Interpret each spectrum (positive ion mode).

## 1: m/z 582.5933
strong (>30%): 281.295 [C18H37N2+] 282.280 [C18H36NO+]
medium (5-30%): 299.306 [C18H39N2O+] 537.536 [C34H69N2O2+ (loss of C2H7N)]
ID: Tentatively N-[2-(hexadecanoylamino)ethyl]octadecanamide, CCCCCCCCCCCCCCCCCC(=O)NCCNC(=O)CCCCCCCCCCCCCCC or a related isomer (C36H72N2O2, [M+NH4]+). (p = 0.50). RT = 12.9 min.
Candidates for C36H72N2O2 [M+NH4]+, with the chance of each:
  0.38 N-[2-(hexadecanoylamino)ethyl]octadecanamide, CCCCCCCCCCCCCCCCCC(=O)NCCNC(=O)CCCCCCCCCCCCCCC
  0.62 something else

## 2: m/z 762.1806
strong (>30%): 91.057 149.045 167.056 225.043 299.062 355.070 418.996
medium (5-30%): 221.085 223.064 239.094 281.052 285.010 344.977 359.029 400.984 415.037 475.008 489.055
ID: Likely siloxane background ion. (p = 0.95). RT = 12.8 min

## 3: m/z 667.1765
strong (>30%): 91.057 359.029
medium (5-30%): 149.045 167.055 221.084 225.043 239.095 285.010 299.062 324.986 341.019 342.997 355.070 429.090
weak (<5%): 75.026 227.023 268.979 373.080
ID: Likely siloxane background ion. (p = 0.95). RT = 12.2 min

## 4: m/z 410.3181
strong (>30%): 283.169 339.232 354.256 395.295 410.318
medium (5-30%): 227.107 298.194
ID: Mass differences fit C4H8 to 354.256. Tentative formulas, best first: C24H45NO2P+ 0.10. RT = 12.0 min

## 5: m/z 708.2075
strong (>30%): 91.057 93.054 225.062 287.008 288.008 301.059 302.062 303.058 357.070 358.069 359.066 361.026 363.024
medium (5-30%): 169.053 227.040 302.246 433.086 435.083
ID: By mass alone: 93.054 C3H9O3+. RT = 12.2 min

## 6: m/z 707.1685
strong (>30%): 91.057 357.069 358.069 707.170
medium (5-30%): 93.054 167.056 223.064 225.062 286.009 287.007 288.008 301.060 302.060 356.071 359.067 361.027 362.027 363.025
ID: By mass alone: 93.054 C3H9O3+. RT = 12.2 min

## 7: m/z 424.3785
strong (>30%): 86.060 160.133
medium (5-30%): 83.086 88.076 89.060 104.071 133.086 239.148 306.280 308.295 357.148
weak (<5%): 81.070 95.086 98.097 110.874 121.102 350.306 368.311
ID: Tentative formulas, best first: C26H50NO3+ 0.90. Top candidate: [M+H]+ of C26H49NO3. Assuming C26H50NO3+: fragments: 350.306 C22H40NO2+, 308.295 C20H38NO+, 306.280 C20H36NO+, 160.133 C8H18NO2+, 104.071 C4H10NO2+, 95.086 C7H11+, 88.076 C4H10NO+, 86.060 C4H8NO+, 83.086 C6H11+. RT = 12.2 min

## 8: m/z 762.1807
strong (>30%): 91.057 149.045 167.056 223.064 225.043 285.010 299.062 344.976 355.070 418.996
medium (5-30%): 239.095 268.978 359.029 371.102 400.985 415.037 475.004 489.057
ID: Likely siloxane background ion. (p = 0.95). RT = 12.2 min

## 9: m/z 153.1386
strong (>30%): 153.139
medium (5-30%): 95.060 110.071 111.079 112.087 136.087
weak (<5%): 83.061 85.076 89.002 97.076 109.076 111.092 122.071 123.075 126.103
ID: The ion is C9H17N2+. This scan alone may not settle the call. RT = 12.4 min

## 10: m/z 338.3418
strong (>30%): 81.070 [C6H9+] 83.086 [C6H11+] 95.086 [C7H11+] 97.101 [C7H13+] 135.117 [C10H15+] 303.305 [C22H39+ (loss of H2O + NH3)] 321.315 [C22H41O+ (loss of NH3)] 338.342 [C22H44NO+ (precursor)]
medium (5-30%): 93.070 [C7H9+] 97.065 [C6H9O+] 100.076 [C5H10NO+] 107.086 [C8H11+] 109.101 [C8H13+] 111.080 [C7H11O+] 111.117 [C8H15+] 114.091 [C6H12NO+] 121.101 [C9H13+] 149.133 [C11H17+]
ID: Likely formula C22H43NO ([M+H]+, ion C22H44NO+). Class: Fatty Acyls. (p = 0.98). RT = 12.4 min

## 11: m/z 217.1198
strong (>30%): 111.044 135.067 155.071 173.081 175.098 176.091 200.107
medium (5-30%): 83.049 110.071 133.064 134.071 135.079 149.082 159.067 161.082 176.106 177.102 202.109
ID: Tentative composition C10H13N6+. This ion alone may not settle the call. RT = 12.7 min

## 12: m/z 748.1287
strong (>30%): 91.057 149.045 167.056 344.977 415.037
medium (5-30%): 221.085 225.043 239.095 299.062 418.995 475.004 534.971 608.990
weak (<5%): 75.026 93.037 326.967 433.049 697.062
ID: Likely siloxane background ion. (p = 0.95). RT = 12.0 min

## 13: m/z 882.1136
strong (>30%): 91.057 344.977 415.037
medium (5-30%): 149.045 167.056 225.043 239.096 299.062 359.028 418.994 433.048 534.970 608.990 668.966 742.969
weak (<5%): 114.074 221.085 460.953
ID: Likely siloxane background ion. This scan alone may not settle the call. (p = 0.93). RT = 12.4 min

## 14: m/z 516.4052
strong (>30%): 439.321 [C29H43O3+ (loss of C3H11NO)]
medium (5-30%): 235.133 [C14H19O3+] 319.339 353.248
weak (<5%): 101.005 177.841 328.122
ID: Tentative composition C32H54NO4+. (p = 0.73). RT = 12.0 min.
Candidates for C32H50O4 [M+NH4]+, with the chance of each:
  0.20 Oleanolic acid 3-acetate, CC(=O)OC1CCC2(C)C(CCC3(C)C2CC=C2C4CC(C)(C)CCC4(C(=O)O)CCC23C)C1(C)C
  0.04 CC(=O)OC1CCC2(C)C(CCC3(C)C2CC=C2C4CC(C)(C)CCC4(C)CCC23C)C1(C)C(=O)O
  0.03 CCCOC1CCC2(C)C(CCC3(C)C2C(=O)C=C2C4CC(C)(C(=O)O)CCC4(C)CCC23C)C1C
  0.73 something else

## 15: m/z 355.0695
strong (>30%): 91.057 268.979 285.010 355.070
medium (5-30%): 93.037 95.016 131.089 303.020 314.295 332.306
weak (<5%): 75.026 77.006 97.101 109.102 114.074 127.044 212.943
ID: Likely siloxane background ion. (p = 0.95). RT = 12.1 min

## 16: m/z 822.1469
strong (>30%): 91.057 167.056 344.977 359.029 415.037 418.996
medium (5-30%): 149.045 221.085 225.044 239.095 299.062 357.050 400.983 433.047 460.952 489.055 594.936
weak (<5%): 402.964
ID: Likely siloxane background ion. This scan alone may not settle the call. (p = 0.93). RT = 12.4 min

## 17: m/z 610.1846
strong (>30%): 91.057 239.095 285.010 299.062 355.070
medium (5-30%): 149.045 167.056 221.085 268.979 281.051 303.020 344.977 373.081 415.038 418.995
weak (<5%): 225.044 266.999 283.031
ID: Likely siloxane background ion. (p = 0.95). RT = 12.5 min

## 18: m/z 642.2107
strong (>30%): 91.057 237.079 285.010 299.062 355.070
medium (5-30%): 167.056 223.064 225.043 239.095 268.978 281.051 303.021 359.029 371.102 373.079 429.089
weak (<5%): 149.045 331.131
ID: Likely siloxane background ion. (p = 0.95). RT = 12.6 min

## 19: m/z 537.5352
strong (>30%): 282.279 [C18H36NO+]
medium (5-30%): 281.295 [C18H37N2+] 299.306 [C18H39N2O+] 537.536 [C34H69N2O2+ (precursor)]
ID: [M+H]+ of C34H68N2O2; probably N-[2-(hexadecanoylamino)ethyl]hexadecanamide, CCCCCCCCCCCCCCCC(=O)NCCNC(=O)CCCCCCCCCCCCCCC or a near isomer. Class: Fatty Acyls. (p = 0.73). RT = 12.9 min.
Candidates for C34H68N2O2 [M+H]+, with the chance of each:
  0.73 N-[2-(hexadecanoylamino)ethyl]hexadecanamide, CCCCCCCCCCCCCCCC(=O)NCCNC(=O)CCCCCCCCCCCCCCC
  0.04 2-hexyl-N-[2-(2-hexyldecanoylamino)ethyl]decanamide, CCCCCCCCC(CCCCCC)C(=O)NCCNC(=O)C(CCCCCC)CCCCCCCC
  0.23 something else

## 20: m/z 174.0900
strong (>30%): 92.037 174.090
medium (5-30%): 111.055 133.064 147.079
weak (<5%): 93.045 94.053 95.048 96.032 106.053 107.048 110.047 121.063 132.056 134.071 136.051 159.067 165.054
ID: Mass differences fit HCN to 147.079. By mass alone: 134.071 C7H8N3+, 132.056 C7H6N3+. RT = 12.6 min

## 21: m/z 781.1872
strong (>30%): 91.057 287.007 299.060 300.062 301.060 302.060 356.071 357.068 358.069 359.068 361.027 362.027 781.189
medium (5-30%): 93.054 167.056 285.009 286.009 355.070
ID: By mass alone: 93.054 C3H9O3+. RT = 12.9 min

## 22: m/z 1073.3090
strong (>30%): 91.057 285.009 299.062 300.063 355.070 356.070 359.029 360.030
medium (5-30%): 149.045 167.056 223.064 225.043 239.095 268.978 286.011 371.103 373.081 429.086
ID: Likely siloxane background ion. (p = 0.95). RT = 12.8 min

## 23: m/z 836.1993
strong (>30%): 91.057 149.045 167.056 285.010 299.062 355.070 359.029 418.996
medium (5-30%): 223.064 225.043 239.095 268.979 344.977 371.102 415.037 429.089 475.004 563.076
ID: Likely siloxane background ion. (p = 0.95). RT = 13.0 min

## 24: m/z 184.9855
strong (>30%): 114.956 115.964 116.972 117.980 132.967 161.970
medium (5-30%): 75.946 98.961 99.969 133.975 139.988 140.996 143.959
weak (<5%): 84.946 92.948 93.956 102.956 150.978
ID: Likely inorganic or metal-containing ion. (p = 0.80). RT = 12.6 min

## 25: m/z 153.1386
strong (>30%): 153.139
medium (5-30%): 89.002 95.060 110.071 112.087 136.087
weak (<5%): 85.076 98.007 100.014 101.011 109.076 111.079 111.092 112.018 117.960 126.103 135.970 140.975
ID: Tentative composition C9H17N2+. The call may need more than this one scan. RT = 12.9 min

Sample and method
Source given for the study: environmental samples
Mass spectrometer: Q Exactive
Study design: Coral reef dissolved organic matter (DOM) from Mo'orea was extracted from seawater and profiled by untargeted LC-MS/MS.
Sample metadata: setting: coral reef, Mo'orea; method: Q Exactive LC-MS/MS, PPL extract; material: seawater DOM (PPL extract)
Project: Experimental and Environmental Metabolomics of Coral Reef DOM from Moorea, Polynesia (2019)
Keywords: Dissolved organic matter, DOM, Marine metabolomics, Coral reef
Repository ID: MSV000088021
